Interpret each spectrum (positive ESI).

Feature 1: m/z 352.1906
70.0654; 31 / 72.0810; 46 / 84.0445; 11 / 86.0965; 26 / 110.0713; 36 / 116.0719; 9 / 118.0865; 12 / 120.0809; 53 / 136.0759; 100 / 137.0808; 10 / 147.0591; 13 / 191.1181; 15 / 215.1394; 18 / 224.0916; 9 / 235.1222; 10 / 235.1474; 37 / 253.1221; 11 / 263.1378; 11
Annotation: Small ions: 120.0809 C8H10N+, 72.0810 C4H10N+, 70.0654 C4H8N+. Often a marker: 120.0809 (phenylalanine immonium), 70.0654 (proline immonium); isomers are possible. Eluted at 51 s.

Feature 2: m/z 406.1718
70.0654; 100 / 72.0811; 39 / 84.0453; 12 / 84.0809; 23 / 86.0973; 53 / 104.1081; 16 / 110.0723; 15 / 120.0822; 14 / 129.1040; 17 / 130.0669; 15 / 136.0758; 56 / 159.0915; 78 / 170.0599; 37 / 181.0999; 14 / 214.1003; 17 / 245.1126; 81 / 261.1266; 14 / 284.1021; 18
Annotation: Small ions: 159.0915 C10H11N2+, 86.0973 C5H12N+, 70.0654 C4H8N+. Often a marker: 159.0915 (tryptophan immonium), 86.0973 (leucine or isoleucine immonium), 70.0654 (proline immonium); isomers are possible. Eluted at 57 s.

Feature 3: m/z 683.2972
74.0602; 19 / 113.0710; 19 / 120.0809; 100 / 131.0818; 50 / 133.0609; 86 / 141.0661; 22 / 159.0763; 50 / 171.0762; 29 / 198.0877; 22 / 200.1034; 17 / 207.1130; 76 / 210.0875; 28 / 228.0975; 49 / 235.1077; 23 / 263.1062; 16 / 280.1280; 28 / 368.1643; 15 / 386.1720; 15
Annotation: Small ions: 171.0762 C7H11N2O3+, 159.0763 C6H11N2O3+, 120.0809 C8H10N+. Often a marker: 120.0809 (phenylalanine immonium); isomers are possible. Eluted at 69 s.

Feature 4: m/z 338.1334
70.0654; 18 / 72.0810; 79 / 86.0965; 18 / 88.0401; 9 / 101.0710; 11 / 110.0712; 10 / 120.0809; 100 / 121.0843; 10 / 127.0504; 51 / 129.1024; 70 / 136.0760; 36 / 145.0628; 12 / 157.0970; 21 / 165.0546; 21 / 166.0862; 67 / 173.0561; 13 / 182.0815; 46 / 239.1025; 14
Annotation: [M+H]+ of C15H19N3O6; a weak lead is Gly-Asp-Phe, NCC(=O)NC(CC(=O)O)C(=O)NC(Cc1ccccc1)C(=O)O or something close to it. Eluted at 78 s.
Chance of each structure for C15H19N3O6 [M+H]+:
  28% Gly-Asp-Phe, NCC(=O)NC(CC(=O)O)C(=O)NC(Cc1ccccc1)C(=O)O
  72% not listed

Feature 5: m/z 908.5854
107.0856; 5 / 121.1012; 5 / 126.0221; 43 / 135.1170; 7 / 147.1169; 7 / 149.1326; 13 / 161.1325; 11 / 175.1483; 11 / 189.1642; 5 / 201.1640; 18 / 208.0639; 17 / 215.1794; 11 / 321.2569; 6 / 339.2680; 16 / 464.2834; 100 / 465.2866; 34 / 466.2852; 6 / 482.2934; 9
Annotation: Small ions: 161.1325 C12H17+, 149.1326 C11H17+, 135.1170 C10H15+. Eluted at 241 s.

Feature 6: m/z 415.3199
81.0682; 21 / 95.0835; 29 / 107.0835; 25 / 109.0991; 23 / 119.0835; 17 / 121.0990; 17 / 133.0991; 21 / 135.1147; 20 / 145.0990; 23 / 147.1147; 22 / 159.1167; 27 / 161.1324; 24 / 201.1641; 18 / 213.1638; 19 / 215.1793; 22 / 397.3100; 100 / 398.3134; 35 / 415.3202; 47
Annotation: Neutral losses: H2O to 397.3100. Ion formula C27H43O3+; adduct and structure open. A better scan would help confirm this. Eluted at 268 s.

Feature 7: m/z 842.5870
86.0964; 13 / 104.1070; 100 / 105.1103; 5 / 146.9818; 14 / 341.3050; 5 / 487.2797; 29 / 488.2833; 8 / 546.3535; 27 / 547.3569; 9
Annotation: Small ions: 104.1070 C5H14NO+, 86.0964 C5H12N+. Often a marker: 104.1070 (choline); isomers are possible. Eluted at 327 s.

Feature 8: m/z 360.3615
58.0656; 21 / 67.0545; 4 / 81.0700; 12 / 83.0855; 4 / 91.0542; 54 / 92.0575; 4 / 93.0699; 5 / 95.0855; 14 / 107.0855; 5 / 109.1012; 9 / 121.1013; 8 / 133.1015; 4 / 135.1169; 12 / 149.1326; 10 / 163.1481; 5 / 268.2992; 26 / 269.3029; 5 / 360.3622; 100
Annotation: Fragments: 268.2992 C18H38N+, 91.0542 C7H7+. [M]+ of C25H46N; probably Cetalkonium, CCCCCCCCCCCCCCCC[N+](C)(C)Cc1ccccc1 or a near isomer. Class: Benzene and substituted derivatives. Eluted at 329 s.
Chance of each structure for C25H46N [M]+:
  83% Cetalkonium, CCCCCCCCCCCCCCCC[N+](C)(C)Cc1ccccc1
  17% not listed

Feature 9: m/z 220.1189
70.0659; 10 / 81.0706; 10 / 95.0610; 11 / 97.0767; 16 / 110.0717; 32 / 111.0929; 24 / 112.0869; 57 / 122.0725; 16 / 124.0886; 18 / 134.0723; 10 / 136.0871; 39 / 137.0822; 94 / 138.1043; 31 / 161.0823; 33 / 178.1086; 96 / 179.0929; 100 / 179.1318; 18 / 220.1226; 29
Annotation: Neutral losses: C2H2O to 178.1086. Best ion formula, uncertain: C10H14N5O+. Eluted at 357 s.

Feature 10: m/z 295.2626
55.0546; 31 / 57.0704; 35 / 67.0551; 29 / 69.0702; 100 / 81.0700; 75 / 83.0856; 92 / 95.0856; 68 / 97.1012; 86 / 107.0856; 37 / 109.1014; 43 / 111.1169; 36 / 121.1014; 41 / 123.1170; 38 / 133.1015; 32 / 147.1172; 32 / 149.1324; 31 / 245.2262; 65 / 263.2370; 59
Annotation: Neutral losses: CH4O to 263.2370. Tentatively the lipid FA 18:1;O methyl ester (C19H36O3, [M+H-H2O]+). Eluted at 360 s.

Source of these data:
Organism or sample type: Mus musculus
Mass spectrometer: Q-Exactive
Preparation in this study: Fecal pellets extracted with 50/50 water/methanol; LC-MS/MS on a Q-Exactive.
Medium: high-fat diet
Treatment: intermittent hypoxia (IHH)
Dose: 4 weeks
Extract: 50/50 water/methanol
Genotype: LDLR knockout
Setting: In chamber
Time: collection 4
Cage: 10
Material: feces
Latitude and longitude as deposited: 32.84 N, 117.26 W
Dataset: Mouse Fecal Metabolites
Tags: Mouse, Fecal, Feces
